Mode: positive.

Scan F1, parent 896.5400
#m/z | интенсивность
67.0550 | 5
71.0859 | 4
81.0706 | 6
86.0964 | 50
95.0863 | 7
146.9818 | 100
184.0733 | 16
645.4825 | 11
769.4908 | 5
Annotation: Formula: undetermined. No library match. RT 460 s.

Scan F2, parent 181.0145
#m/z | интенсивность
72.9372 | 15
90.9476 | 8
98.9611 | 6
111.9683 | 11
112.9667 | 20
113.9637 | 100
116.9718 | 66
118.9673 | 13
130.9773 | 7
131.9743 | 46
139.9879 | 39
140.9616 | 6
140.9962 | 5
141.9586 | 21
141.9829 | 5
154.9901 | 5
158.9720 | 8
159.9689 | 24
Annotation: Reads as inorganic or metal-containing ion. (p = 0.80). RT 463 s.

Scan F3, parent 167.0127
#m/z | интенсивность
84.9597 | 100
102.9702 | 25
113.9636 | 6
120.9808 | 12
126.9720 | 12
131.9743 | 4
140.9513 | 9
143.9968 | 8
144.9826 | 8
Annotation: Reads as inorganic or metal-containing ion. (p = 0.80). RT 465 s.

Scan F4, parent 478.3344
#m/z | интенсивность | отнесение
57.0707 | 13 | C4H9+
67.0550 | 11 | C5H7+
69.0707 | 5 | C5H9+
81.0706 | 19 | C6H9+
83.0860 | 6 | C6H11+
85.1018 | 6 | C6H13+
86.0964 | 100 | C5H12N+
87.1003 | 5 | 
95.0855 | 18 | C7H11+
104.1077 | 8 | C5H14NO+
109.1020 | 5 | C8H13+
125.0014 | 26 | 
163.0155 | 32 | C5H8O4P+
184.0756 | 12 | C12H10NO+
337.2731 | 30 | C21H37O3+
338.2805 | 6 | C17H41NO3P+
419.2642 | 12 | 
478.3293 | 98 | C24H49NO6P+ (precursor)
Annotation: A weak lead: LPC 16:0, C24H50NO7P, [M+H-H2O]+. (p = 0.67). RT 467 s.

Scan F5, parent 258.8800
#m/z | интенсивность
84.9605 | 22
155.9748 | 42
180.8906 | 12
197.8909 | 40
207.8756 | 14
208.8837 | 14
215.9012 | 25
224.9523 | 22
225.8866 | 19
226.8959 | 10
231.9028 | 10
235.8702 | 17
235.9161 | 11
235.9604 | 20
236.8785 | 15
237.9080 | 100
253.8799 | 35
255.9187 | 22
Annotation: Reads as inorganic or metal-containing ion. (p = 0.80). RT 470 s.

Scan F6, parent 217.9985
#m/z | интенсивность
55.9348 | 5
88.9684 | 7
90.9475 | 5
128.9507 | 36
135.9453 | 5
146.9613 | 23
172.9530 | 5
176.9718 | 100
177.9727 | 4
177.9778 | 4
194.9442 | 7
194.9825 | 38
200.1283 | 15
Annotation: Reads as inorganic or metal-containing ion. (p = 0.80). RT 473 s.

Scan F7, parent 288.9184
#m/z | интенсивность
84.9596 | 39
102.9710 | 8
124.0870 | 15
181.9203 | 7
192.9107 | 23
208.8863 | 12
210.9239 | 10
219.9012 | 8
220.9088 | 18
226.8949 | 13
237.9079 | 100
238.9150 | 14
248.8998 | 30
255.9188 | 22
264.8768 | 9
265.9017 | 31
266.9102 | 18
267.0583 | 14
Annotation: Reads as inorganic or metal-containing ion. (p = 0.80). RT 476 s.

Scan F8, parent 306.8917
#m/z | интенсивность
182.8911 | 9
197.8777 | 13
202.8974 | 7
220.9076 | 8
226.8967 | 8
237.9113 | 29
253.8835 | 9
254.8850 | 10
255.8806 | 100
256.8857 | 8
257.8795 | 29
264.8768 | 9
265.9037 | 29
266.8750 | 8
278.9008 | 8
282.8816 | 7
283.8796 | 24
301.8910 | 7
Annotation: Reads as inorganic or metal-containing ion. (p = 0.80). RT 479 s.

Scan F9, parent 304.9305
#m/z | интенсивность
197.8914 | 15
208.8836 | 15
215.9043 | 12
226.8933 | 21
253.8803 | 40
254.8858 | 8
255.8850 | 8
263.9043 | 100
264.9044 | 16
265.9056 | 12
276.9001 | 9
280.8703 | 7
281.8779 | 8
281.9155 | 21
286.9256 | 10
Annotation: Reads as inorganic or metal-containing ion. (p = 0.80). RT 497 s.

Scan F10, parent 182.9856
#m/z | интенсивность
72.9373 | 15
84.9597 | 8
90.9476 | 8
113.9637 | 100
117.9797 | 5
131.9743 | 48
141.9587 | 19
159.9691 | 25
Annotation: Reads as inorganic or metal-containing ion. (p = 0.80). RT 535 s.

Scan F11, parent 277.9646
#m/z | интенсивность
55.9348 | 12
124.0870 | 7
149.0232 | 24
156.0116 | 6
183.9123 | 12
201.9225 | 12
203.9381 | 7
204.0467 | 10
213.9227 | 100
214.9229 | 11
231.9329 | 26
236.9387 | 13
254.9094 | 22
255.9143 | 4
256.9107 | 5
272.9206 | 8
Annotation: Reads as inorganic or metal-containing ion. (p = 0.80). RT 540 s.

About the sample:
Acquired on: Q Exactive
Sample metadata: run type: blank; method: C18 RP-UHPLC, positive mode, Q Exactive
Study: ONR HumanStudy
